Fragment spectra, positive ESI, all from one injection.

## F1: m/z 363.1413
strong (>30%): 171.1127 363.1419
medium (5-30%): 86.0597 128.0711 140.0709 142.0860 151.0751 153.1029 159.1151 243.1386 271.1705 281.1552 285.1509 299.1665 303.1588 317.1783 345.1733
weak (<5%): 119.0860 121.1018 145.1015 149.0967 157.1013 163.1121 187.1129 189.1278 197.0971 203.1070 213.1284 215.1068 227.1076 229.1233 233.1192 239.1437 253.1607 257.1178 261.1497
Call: Best ion formula, uncertain: C17H24NaO7+. A better scan would help confirm this. Observed at 10.7 min.

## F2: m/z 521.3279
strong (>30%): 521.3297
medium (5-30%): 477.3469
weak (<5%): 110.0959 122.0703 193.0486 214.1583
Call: Best ion formula, uncertain: C24H50NaO10+. Another ion of the same compound would help confirm this. Observed at 10.8 min.

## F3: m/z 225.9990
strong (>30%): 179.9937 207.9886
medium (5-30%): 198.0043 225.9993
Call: Likely 2-(1,3-benzothiazol-2-ylsulfanyl)acetic acid, O=C(O)CSc1nc2ccccc2s1 (C9H7NO2S2, [M+H]+). Likely class: Benzothiazoles. (p = 0.79). Observed at 10.6 min.
Peak formulas, by exact mass: 225.9993 C9H8NO2S2+ precursor; 207.9886 C9H6NOS2+ (loss of H2O); 198.0043 C8H8NOS2+ (loss of CO); 179.9937 C8H6NS2+ (loss of CH2O2)
Possible structures for C9H7NO2S2 [M+H]+ (probability): 2-(1,3-benzothiazol-2-ylsulfanyl)acetic acid, O=C(O)CSc1nc2ccccc2s1, p=0.79; other, p=0.21

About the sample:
Source given for the study: environmental samples
Mass spectrometer: Q Exactive
Preparation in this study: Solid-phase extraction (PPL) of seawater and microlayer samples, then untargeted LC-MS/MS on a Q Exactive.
Setting: seaspray mesocosm
Extract: solid-phase extraction (PPL)
Material: total organic matter
Data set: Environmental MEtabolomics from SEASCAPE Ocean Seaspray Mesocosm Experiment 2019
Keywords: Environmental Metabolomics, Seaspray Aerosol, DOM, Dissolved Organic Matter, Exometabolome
